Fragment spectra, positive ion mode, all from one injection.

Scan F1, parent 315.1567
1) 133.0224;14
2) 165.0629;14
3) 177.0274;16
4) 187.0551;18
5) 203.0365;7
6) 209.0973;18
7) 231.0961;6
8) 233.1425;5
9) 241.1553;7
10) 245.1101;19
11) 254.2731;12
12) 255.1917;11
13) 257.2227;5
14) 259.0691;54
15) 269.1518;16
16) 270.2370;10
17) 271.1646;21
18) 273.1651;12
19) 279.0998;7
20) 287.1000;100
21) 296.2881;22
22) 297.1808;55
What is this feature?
Tentative composition C19H23O4+. This scan alone may not settle the call. Eluted at 1064 s.

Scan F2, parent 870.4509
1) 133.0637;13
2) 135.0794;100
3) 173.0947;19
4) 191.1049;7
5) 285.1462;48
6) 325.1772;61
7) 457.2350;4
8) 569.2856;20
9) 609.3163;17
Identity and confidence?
Likely formula C54H60O9 ([M+NH4]+, ion C54H64NO9+). Class: Benzene and substituted derivatives. (p = 0.82). Eluted at 1062 s.
Peak formulas, by exact mass: 609.3163 = C39H45O6+; 569.2856 = C36H41O6+; 457.2350 = C30H33O4+; 325.1772 = C21H25O3+; 285.1462 = C18H21O3+; 191.1049 = C12H15O2+; 173.0947 = C12H13O+; 135.0794 = C9H11O+; 133.0637 = C9H9O+
Chance of each structure for C54H60O9 [M+NH4]+: CC1(C)c2ccc(cc2)OCC(O)COc2ccc(cc2)C(C)(C)c2ccc(cc2)OCC(O)COc2ccc(cc2)C(C)(C)c2ccc(cc2)OCC(O)COc2ccc1cc2 16%; CC(C)(c1ccc(O)cc1)c1ccc(OCC(O)COc2ccc(C(C)(C)c3ccc(OCC(O)COc4ccc(C(C)(C)c5ccc(OCC6CO6)cc5)cc4)cc3)cc2)cc1 (in silico) 6%; C=C(C)c1ccccc1OCC(O)COc1ccc(C(C)(C)c2ccc(OCC(O)COc3ccc(C(C)(C)c4ccc(OCC(O)COc5ccccc5)cc4)cc3)cc2)cc1 (in silico) 3%; other 75%

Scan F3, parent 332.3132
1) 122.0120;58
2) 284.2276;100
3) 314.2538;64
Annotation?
Tentative composition C19H42NO3+. This ion alone may not settle the call. Eluted at 1050 s.

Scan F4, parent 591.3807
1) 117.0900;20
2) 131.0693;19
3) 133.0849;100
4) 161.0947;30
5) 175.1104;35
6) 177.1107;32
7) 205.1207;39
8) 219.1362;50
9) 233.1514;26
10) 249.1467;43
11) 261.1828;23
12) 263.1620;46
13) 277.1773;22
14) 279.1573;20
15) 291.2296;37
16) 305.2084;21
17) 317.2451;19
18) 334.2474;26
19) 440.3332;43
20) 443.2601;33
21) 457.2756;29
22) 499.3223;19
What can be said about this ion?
Tentative formulas, best first: C29H55N2O10+, score 0.28; C32H56NaO8+, score 0.10. By mass alone: 133.0849 C6H13O3+, 131.0693 C6H11O3+, 117.0900 C6H13O2+. Commonly read as 133.0849 (polyethylene glycol unit), though other structures fit. Eluted at 1055 s.

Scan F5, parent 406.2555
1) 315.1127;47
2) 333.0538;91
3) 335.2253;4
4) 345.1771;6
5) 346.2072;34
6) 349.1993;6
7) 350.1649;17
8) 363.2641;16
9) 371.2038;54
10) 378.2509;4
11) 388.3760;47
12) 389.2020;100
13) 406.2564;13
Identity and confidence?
Tentative composition C23H36NO5+. This scan alone may not settle the call. Some main peaks are unassigned, so the spectrum may be mixed. Eluted at 1063 s.

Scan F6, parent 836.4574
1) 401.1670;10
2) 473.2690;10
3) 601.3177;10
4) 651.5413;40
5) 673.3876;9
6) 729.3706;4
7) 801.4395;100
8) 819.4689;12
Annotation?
Tentative composition C40H70NO17+. This scan alone may not settle the call. Some main peaks are unassigned, so the spectrum may be mixed. Eluted at 1073 s.

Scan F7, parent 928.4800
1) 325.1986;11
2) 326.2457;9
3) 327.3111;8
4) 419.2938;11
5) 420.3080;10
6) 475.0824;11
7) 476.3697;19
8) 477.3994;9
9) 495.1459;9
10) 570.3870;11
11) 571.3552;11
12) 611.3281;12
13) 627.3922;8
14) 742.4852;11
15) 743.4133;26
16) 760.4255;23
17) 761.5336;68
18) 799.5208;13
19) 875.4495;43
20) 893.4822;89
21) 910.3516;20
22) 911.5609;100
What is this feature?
Tentative composition C57H68NO10+. What was isolated is the M+2 isotope of that ion. Eluted at 1047 s.

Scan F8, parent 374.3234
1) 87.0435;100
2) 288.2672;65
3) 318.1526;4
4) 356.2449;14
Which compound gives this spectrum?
Tentative composition C21H44NO4+. This scan alone may not settle the call. (p = 0.76). Eluted at 1071 s.
Peak formulas, by exact mass: 288.2672 = C20H34N+; 87.0435 = C4H7O2+

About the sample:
Species: Homo sapiens
MS platform: LTQ Orbitrap Velos
Preparation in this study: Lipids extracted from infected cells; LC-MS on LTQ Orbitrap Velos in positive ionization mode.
Dose: MOI 5
Method: lipidomics, positive ionization, LTQ Orbitrap Velos
Material: cells
Treatment: icSARS-CoV infection
Strain: 2B4
Time: 36 h post-infection
Title: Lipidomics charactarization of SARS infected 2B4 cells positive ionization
